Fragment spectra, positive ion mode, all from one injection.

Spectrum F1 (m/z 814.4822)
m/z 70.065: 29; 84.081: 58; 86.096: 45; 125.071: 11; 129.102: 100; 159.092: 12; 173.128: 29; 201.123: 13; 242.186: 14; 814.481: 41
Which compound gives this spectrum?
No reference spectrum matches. No formula scored well. Fragments with one fitting formula: 173.128 C8H17N2O2+, 159.092 C10H11N2+, 129.102 C6H13N2O+, 125.071 C6H9N2O+, 86.096 C5H12N+, 84.081 C5H10N+, 70.065 C4H8N+. Commonly read as 86.096 (leucine or isoleucine immonium), 84.081 (lysine or pipecolate immonium), 70.065 (proline immonium), though other structures fit. RT = 4.2 min

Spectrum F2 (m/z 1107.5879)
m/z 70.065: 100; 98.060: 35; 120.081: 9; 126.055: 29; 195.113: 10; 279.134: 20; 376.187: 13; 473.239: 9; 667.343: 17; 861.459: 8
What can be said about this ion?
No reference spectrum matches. No formula scored well. Fragments with one fitting formula: 126.055 C6H8NO2+, 120.081 C8H10N+, 98.060 C5H8NO+, 70.065 C4H8N+. Commonly read as 70.065 (proline immonium), though other structures fit. RT = 4.2 min

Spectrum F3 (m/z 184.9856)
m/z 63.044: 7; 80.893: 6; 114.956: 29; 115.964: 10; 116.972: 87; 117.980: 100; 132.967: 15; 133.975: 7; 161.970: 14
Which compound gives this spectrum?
Reads as inorganic or metal-containing ion. Estimated probability 0.80. RT = 4.2 min

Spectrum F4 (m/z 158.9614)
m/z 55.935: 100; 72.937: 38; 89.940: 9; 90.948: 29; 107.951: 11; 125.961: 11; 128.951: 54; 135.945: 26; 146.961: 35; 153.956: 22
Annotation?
Reads as inorganic or metal-containing ion. Estimated probability 0.80. RT = 4.3 min

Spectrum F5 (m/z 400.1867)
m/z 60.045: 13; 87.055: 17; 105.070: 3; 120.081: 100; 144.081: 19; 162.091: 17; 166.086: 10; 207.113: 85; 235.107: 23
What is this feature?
Likely Ser-Phe-Phe, NC(CO)C(=O)NC(Cc1ccccc1)C(=O)NC(Cc1ccccc1)C(=O)O or a close isomer (C21H25N3O5, [M+H]+). Estimated probability 0.78. RT = 4.3 min.
Peak formulas, by exact mass: m/z 60.045 C2H6NO+; m/z 87.055 C3H7N2O+; m/z 120.081 C8H10N+; m/z 144.081 C10H10N+; m/z 162.091 C10H12NO+; m/z 166.086 C9H12NO2+; m/z 207.113 C11H15N2O2+ loss of C10H11NO3; m/z 235.107 C12H15N2O3+ loss of C9H11NO2
Chance of each structure for C21H25N3O5 [M+H]+: 0.78 Ser-Phe-Phe, NC(CO)C(=O)NC(Cc1ccccc1)C(=O)NC(Cc1ccccc1)C(=O)O; 0.22 other

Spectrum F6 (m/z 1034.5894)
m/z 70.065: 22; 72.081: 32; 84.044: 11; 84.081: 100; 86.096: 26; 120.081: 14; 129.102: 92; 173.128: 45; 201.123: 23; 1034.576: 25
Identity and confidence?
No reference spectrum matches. No formula scored well. Fragments with one fitting formula: 173.128 C8H17N2O2+, 129.102 C6H13N2O+, 120.081 C8H10N+, 86.096 C5H12N+, 84.081 C5H10N+, 84.044 C4H6NO+, 72.081 C4H10N+, 70.065 C4H8N+. Commonly read as 86.096 (leucine or isoleucine immonium), 84.081 (lysine or pipecolate immonium), 70.065 (proline immonium), though other structures fit. RT = 4.3 min

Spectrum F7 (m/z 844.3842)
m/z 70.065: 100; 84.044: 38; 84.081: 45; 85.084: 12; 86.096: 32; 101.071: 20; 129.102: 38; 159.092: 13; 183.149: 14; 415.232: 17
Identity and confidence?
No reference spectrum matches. No formula scored well. Fragments with one fitting formula: 159.092 C10H11N2+, 129.102 C6H13N2O+, 101.071 C4H9N2O+, 86.096 C5H12N+, 84.081 C5H10N+, 84.044 C4H6NO+, 70.065 C4H8N+. Commonly read as 86.096 (leucine or isoleucine immonium), 84.081 (lysine or pipecolate immonium), 84.044 (glutamate or glutamine fragment), though other structures fit. RT = 4.3 min

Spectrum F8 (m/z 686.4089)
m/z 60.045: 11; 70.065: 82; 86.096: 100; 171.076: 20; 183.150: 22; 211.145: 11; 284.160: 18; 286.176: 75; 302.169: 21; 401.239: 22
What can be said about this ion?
Tentative composition C31H56N7O10+. This spectrum alone may not be enough to confirm it. Estimated probability 0.59. RT = 4.4 min.
Peak formulas, by exact mass: m/z 60.045 C2H6NO+; m/z 70.065 C4H8N+; m/z 86.096 C5H12N+; m/z 171.076 C7H11N2O3+; m/z 183.150 C10H19N2O+; m/z 211.145 C11H19N2O2+; m/z 284.160 C13H22N3O4+; m/z 286.176 C13H24N3O4+; m/z 302.169 C11H22N6O4+•

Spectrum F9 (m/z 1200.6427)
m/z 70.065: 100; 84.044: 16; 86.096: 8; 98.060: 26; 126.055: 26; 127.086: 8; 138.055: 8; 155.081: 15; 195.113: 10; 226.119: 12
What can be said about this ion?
Tentative composition C59H86N13O14+. Estimated probability 0.53. RT = 4.4 min.
Peak formulas, by exact mass: m/z 70.065 C4H8N+; m/z 84.044 C4H6NO+; m/z 86.096 C5H12N+; m/z 98.060 C5H8NO+; m/z 126.055 C6H8NO2+; m/z 127.086 C6H11N2O+; m/z 138.055 C7H8NO2+; m/z 155.081 C7H11N2O2+; m/z 195.113 C10H15N2O2+; m/z 226.119 C10H16N3O3+

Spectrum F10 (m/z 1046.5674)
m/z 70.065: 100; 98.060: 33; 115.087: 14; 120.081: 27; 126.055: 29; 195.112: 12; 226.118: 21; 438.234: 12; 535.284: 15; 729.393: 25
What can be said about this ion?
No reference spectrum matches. No formula scored well. Fragments with one fitting formula: 126.055 C6H8NO2+, 120.081 C8H10N+, 115.087 C5H11N2O+, 98.060 C5H8NO+, 70.065 C4H8N+. Commonly read as 120.081 (phenylalanine immonium), 70.065 (proline immonium), though other structures fit. RT = 4.4 min

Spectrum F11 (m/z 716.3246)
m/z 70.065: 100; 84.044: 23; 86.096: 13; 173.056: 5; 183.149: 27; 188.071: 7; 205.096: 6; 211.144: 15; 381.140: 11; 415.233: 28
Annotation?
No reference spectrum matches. No formula scored well. Fragments with one fitting formula: 173.056 C6H9N2O4+, 86.096 C5H12N+, 84.044 C4H6NO+, 70.065 C4H8N+. Commonly read as 84.044 (glutamate or glutamine fragment), 70.065 (proline immonium), though other structures fit. RT = 4.4 min

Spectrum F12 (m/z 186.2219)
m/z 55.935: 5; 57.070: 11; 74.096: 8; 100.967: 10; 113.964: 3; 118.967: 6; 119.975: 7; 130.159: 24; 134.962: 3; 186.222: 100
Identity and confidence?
The ion is C12H28N+. RT = 4.7 min

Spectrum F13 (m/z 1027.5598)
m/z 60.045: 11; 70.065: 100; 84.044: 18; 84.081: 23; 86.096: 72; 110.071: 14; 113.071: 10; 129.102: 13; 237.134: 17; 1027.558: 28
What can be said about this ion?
C48H75N12O13+; most likely C48H74N12O13 as [M+H]+. No structure assigned. Estimated probability 0.81. RT = 4.7 min.
Peak formulas, by exact mass: m/z 60.045 C2H6NO+; m/z 70.065 C4H8N+; m/z 84.044 C4H6NO+; m/z 84.081 C5H10N+; m/z 86.096 C5H12N+; m/z 110.071 C5H8N3+; m/z 113.071 C5H9N2O+; m/z 129.102 C6H13N2O+; m/z 237.134 C11H17N4O2+; m/z 1027.558 C48H75N12O13+ precursor

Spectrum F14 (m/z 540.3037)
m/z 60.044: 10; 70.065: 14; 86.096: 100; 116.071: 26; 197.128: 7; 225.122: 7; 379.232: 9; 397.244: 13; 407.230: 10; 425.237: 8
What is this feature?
C25H42N5O8+; most likely C25H41N5O8 as [M+H]+. No structure assigned. Estimated probability 0.82. RT = 4.7 min.
Peak formulas, by exact mass: m/z 60.044 C2H6NO+; m/z 70.065 C4H8N+; m/z 86.096 C5H12N+; m/z 116.071 C5H10NO2+; m/z 197.128 C10H17N2O2+; m/z 225.122 C11H17N2O3+; m/z 379.232 C18H35O8+ loss of C7H7N5; m/z 397.244 C19H33N4O5+ loss of C6H9NO3

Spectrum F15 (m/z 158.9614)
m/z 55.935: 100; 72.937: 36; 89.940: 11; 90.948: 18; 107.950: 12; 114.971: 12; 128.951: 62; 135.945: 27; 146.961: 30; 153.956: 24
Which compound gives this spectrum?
Reads as inorganic or metal-containing ion. Estimated probability 0.80. RT = 4.8 min

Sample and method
Source: Homo sapiens
MS platform: Q Exactive
Clinical group: cystic fibrosis
Treatment: after Trikafta
Project: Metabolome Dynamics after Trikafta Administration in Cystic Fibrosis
Tags: Cystic fibrosis, TRIKAFTA
